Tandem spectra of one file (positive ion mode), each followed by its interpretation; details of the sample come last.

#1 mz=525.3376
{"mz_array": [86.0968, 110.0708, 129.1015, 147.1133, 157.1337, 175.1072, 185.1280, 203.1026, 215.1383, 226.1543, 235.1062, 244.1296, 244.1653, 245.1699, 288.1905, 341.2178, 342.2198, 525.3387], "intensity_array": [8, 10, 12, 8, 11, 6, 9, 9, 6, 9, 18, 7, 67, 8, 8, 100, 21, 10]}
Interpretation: Ion C25H45N6O6+, likely [M+H]+ of C25H44N6O6; structure open. (p = 0.90). tR 136 s.
Peak formulas, by exact mass: 525.3387 C25H45N6O6+ (precursor) | 288.1905 C13H26N3O4+ | 244.1653 C11H22N3O3+ | 244.1296 C10H18N3O4+ | 226.1543 C11H20N3O2+ | 215.1383 C10H19N2O3+ | 185.1280 C9H17N2O2+ | 175.1072 C7H15N2O3+ | 157.1337 C8H17N2O+ | 147.1133 C6H15N2O2+ | 129.1015 C6H13N2O+ | 110.0708 C5H8N3+ | 86.0968 C5H12N+
Ranked candidates for C25H44N6O6 [M+H]+: CCC(C)C(NC(=O)C(C)N)C(=O)N1CCCC1C(=O)N1CCCC1C(=O)NC(CCCCN)C(=O)O (in silico): 7% | CC(C)CC(NC(=O)C(C)N)C(=O)N1CCCC1C(=O)N1CCCC1C(=O)NC(CCCCN)C(=O)O (in silico): 5% | none of these: 88%

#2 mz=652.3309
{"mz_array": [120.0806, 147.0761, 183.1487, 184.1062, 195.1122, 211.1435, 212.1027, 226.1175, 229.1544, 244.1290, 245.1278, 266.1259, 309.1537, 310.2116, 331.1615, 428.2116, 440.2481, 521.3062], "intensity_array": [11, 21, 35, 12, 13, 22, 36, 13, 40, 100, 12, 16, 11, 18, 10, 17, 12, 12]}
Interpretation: Not annotated. tR 241 s.

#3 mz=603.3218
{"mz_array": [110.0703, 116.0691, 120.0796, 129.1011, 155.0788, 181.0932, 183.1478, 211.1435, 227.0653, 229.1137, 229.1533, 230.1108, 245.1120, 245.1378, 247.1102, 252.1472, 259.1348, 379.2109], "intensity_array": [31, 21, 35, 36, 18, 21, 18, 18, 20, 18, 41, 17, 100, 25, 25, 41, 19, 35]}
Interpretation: Low-mass fragments fit 116.0691 C5H10NO2+. tR 293 s.

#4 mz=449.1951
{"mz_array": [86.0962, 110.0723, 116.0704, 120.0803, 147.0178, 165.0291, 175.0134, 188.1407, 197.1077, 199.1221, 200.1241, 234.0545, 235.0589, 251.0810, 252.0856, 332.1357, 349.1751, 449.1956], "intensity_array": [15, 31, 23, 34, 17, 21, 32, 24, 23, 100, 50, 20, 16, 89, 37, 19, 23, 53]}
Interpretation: Candidate ion formulas, none certain: C19H33N2O8S+ 0.17. Low-mass fragments fit 116.0704 C5H10NO2+, 86.0962 C5H12N+. Commonly read as 86.0962 (leucine or isoleucine immonium), though other structures fit. tR 300 s.

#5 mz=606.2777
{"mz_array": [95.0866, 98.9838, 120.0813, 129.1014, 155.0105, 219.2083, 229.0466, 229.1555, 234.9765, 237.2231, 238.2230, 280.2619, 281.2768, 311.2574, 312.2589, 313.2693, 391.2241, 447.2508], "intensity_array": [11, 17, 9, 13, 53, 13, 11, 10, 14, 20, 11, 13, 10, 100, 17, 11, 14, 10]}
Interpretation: Low-mass fragments fit 95.0866 C7H11+. tR 325 s.

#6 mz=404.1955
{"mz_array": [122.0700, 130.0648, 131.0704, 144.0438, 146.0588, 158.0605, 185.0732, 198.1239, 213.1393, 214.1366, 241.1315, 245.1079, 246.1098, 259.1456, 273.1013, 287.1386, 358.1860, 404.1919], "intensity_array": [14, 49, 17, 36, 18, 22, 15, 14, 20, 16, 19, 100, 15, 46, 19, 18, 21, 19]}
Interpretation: Candidate ion formulas, none certain: C24H26N3O3+ 0.81. Top candidate: [M+H]+ of C24H25N3O3. Assuming C24H26N3O3+: main product ions: 287.1386 C16H19N2O3+, 273.1013 C18H13N2O+, 245.1079 C17H13N2+, 241.1315 C15H17N2O+, 213.1393 C14H17N2+, 198.1239 C9H16N3O2+, 185.0732 C11H9N2O+, 158.0605 C10H8NO+, 146.0588 C9H8NO+, 144.0438 C9H6NO+, 130.0648 C9H8N+, 122.0700 C6H8N3+. tR 331 s.

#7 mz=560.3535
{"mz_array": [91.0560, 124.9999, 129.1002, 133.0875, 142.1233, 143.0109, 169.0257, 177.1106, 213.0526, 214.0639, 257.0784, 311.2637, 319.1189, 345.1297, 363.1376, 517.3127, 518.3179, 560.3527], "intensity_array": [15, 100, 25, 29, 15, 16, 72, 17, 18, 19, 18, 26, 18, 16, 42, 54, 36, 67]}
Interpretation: Unknown. tR 351 s.

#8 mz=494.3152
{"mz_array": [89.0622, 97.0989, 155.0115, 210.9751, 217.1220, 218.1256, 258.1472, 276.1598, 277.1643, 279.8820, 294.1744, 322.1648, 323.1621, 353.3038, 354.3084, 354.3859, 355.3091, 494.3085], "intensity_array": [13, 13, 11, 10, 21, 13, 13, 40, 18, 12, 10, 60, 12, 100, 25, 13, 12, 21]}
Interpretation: Unassigned. tR 411 s.

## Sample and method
Source given for the study: environmental samples
Acquired on: maXis
Preparation in this study: C18 reversed-phase UHPLC on a Bruker maXis Impact, positive polarity LC-MS/MS.
Material: bacterial isolate
Setting: cave
Study: Cave Bacteria Metabolic Profiling
Repository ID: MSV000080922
